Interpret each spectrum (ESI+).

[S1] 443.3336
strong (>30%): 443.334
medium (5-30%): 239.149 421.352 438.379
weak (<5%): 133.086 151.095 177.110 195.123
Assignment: Composition C23H48NaO6+; not identified further. This ion alone may not settle the call. Elutes at 128 s.

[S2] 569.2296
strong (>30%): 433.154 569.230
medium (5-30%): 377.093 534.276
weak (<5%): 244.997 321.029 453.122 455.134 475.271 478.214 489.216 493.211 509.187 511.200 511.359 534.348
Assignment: Likely formula C33H38O6 ([M+K]+, ion C33H38KO6+). This ion alone may not settle the call. Confidence 0.80. Elutes at 129 s.
Assigned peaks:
  569.230: C33H38KO6+ precursor
  489.216: C32H34KO2+ loss of CH4O4
  433.154: C28H26KO2+ loss of C5H12O4
  377.093: C24H18KO2+ loss of C9H20O4

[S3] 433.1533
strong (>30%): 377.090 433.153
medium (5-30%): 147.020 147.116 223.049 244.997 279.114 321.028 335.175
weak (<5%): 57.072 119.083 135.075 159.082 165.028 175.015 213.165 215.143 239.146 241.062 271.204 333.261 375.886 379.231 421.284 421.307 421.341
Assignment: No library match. Formula: undetermined. Precursor loses C4H8 to 377.090, H3PO4 to 335.175. By mass alone: 147.116 C11H15+. Elutes at 130 s.

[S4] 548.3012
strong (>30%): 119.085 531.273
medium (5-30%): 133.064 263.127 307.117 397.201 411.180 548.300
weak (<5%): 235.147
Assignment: Likely formula C33H38O6 ([M+NH4]+, ion C33H42NO6+). Confidence 0.90. Elutes at 131 s.
Assigned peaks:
  548.300: C33H42NO6+ precursor
  531.273: C33H39O6+ loss of NH3
  411.180: C24H27O6+ loss of C9H15N
  397.201: C24H29O5+ loss of C9H13NO
  307.117: C16H19O6+
  263.127: C15H19O4+
  133.064: C9H9O+
  119.085: C9H11+

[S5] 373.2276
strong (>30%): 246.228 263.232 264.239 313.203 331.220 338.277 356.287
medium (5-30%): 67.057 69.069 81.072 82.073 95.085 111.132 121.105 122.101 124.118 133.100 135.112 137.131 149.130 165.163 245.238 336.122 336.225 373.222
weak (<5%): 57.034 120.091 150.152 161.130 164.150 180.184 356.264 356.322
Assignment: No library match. Formula: undetermined. By mass alone: 135.112 C5H15N2O2+, 133.100 C10H13+, 95.085 C7H11+, 69.069 C5H9+. Elutes at 133 s.

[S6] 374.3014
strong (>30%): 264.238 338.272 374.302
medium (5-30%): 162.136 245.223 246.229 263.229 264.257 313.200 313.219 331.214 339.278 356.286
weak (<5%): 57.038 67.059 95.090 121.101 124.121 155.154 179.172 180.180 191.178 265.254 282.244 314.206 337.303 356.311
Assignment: Tentative composition C22H41NNaO2+. This ion alone may not settle the call. Some main peaks are unassigned, so the spectrum may be mixed. Elutes at 133 s.

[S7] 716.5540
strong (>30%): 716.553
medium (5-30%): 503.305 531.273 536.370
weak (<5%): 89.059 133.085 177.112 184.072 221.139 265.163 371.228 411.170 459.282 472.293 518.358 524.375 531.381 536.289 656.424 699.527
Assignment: Tentative composition C36H78NO12+. This scan alone may not settle the call. Elutes at 135 s.

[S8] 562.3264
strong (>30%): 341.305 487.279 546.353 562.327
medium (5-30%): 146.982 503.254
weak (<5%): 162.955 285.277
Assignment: Tentative composition C26H54KNO7P+. This scan alone may not settle the call. Elutes at 136 s.

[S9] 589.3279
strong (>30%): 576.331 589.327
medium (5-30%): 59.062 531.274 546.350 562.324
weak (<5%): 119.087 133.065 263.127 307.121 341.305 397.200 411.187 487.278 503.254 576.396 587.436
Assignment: Tentative composition C35H45N2O6+. This ion alone may not settle the call. Elutes at 137 s.

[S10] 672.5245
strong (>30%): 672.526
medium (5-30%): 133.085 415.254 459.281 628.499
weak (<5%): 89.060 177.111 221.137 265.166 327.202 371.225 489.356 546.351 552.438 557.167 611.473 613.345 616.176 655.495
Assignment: Tentative composition C34H74NO11+. Elutes at 137 s.

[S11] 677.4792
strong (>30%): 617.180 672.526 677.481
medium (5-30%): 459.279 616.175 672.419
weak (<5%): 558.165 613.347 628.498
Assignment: Tentative composition C34H70NaO11+. This ion alone may not settle the call. Some main peaks are unassigned, so the spectrum may be mixed. Elutes at 137 s.

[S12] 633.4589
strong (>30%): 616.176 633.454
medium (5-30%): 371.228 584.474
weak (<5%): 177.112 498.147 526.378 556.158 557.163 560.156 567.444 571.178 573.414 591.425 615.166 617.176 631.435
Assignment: Tentative composition C32H66NaO10+. This ion alone may not settle the call. Elutes at 140 s.

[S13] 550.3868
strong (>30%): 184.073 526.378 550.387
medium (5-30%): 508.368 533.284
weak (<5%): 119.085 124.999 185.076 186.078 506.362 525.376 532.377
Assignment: Likely formula C28H56NO7P ([M+H]+, ion C28H57NO7P+). Confidence 0.96. Elutes at 143 s.
Assigned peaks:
  550.387: C28H57NO7P+ precursor
  532.377: C28H55NO6P+ loss of H2O
  184.073: C5H15NO4P+

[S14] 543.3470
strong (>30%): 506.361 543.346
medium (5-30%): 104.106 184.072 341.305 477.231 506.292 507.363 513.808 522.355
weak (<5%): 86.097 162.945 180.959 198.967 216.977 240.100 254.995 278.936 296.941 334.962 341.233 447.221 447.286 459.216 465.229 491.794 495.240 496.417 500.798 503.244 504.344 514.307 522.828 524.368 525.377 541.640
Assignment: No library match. Formula: undetermined. By mass alone: 104.106 C5H14NO+, 86.097 C5H12N+. Elutes at 149 s.

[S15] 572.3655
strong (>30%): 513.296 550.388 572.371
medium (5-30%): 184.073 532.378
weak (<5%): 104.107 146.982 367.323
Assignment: Composition C28H56NNaO7P+; not identified further. Elutes at 154 s.

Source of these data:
Species: Mus musculus
Material: plasma
Treatment: maternal Mediterranean high-fat diet, no BPA
Time: 10 months
Data set: Metabolomics Workbench ST000670 - GNPS - Exposure to high fat diets and bisphenol
Accession: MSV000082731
